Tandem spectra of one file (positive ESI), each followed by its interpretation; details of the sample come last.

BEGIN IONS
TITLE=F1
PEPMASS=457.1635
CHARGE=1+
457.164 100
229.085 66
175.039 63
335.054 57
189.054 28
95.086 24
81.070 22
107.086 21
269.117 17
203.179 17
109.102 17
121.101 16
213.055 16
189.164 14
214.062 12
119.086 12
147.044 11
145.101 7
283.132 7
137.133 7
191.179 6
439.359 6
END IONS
Possibly a dimer of the ion at 229.085. Fragments with one fitting formula: 145.101 C11H13+, 137.133 C10H17+, 121.101 C9H13+, 119.086 C9H11+, 109.102 C8H13+, 107.086 C8H11+, 95.086 C7H11+, 81.070 C6H9+. Tentative formulas, best first: C28H25O6+ 0.32; C20H29N2O8S+ 0.17. Elutes at 362 s.

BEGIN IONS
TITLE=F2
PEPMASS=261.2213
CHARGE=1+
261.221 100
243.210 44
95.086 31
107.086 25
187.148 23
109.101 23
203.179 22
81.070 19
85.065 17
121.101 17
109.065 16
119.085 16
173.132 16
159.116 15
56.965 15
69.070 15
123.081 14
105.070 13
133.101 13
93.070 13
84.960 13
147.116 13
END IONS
The ion is C18H29O+. Elutes at 359 s.
Peak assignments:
- m/z 69.070 C5H9+
- m/z 81.070 C6H9+
- m/z 85.065 C5H9O+
- m/z 93.070 C7H9+
- m/z 95.086 C7H11+
- m/z 105.070 C8H9+
- m/z 107.086 C8H11+
- m/z 109.065 C7H9O+
- m/z 109.101 C8H13+
- m/z 119.085 C9H11+
- m/z 121.101 C9H13+
- m/z 123.081 C8H11O+
- m/z 133.101 C10H13+
- m/z 147.116 C11H15+
- m/z 159.116 C12H15+
- m/z 173.132 C13H17+
- m/z 187.148 C14H19+
- m/z 203.179 C15H23+
- m/z 261.221 precursor

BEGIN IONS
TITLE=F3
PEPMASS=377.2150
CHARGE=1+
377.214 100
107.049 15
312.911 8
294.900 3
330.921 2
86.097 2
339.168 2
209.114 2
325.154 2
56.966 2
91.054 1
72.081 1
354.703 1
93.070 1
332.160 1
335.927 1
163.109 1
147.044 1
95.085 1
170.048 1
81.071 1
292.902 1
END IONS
Fragments with one fitting formula: 107.049 C7H7O+, 93.070 C7H9+, 91.054 C7H7+, 86.097 C5H12N+, 72.081 C4H10N+. Elutes at 365 s.

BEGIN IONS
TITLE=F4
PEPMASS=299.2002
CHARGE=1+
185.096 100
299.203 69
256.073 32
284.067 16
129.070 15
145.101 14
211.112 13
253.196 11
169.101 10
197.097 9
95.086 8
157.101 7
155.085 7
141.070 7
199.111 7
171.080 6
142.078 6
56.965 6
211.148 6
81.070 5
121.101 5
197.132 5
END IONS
Neutral losses: CH2O2 to 253.196. Fragments with one fitting formula: 169.101 C13H13+, 157.101 C12H13+, 155.085 C12H11+, 145.101 C11H13+, 141.070 C11H9+, 129.070 C10H9+, 121.101 C9H13+, 95.086 C7H11+, 81.070 C6H9+. Elutes at 369 s.

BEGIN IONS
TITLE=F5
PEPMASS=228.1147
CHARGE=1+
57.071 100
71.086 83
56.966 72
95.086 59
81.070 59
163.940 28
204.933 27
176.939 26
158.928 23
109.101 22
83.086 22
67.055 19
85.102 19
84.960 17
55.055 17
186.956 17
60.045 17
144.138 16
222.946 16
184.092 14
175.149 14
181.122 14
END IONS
Fragments with one fitting formula: 109.101 C8H13+, 95.086 C7H11+, 85.102 C6H13+, 83.086 C6H11+, 81.070 C6H9+, 71.086 C5H11+, 60.045 C2H6NO+, 57.071 C4H9+, 55.055 C4H7+. Elutes at 377 s.

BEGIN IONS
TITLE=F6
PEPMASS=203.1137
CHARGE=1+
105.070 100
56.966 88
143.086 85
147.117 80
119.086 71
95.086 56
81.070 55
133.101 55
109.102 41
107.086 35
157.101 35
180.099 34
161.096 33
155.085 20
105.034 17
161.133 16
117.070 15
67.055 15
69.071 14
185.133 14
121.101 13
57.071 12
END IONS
Fragments with one fitting formula: 133.101 C10H13+, 119.086 C9H11+, 105.070 C8H9+. Elutes at 370 s.

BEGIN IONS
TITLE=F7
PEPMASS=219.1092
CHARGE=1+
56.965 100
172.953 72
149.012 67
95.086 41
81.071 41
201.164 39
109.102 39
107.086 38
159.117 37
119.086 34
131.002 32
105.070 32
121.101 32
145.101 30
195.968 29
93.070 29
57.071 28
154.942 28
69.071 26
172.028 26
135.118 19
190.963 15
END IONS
Fragments with one fitting formula: 159.117 C12H15+, 145.101 C11H13+, 121.101 C9H13+, 119.086 C9H11+, 109.102 C8H13+, 107.086 C8H11+, 105.070 C8H9+, 95.086 C7H11+, 93.070 C7H9+, 81.071 C6H9+, 69.071 C5H9+, 57.071 C4H9+. Elutes at 380 s.

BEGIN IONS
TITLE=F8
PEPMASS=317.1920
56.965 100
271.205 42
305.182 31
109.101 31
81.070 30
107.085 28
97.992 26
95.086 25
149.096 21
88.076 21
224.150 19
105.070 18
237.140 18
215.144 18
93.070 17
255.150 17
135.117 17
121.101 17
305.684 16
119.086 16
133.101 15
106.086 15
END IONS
Fragments with one fitting formula: 149.096 C10H13O+, 135.117 C10H15+, 133.101 C10H13+, 121.101 C9H13+, 119.086 C9H11+, 109.101 C8H13+, 107.085 C8H11+, 106.086 C4H12NO2+, 105.070 C8H9+, 95.086 C7H11+, 93.070 C7H9+, 88.076 C4H10NO+, 81.070 C6H9+. Elutes at 383 s.

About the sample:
MS platform: Q Exactive Plus
Method: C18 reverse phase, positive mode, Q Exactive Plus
Material: backyard soil
State: CA
Setting: city: Ladera Ranch
Extract: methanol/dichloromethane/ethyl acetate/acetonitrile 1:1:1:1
Study: Universtiy of Oklahoma USA soils 2019
Tags: soil, citizen science
MassIVE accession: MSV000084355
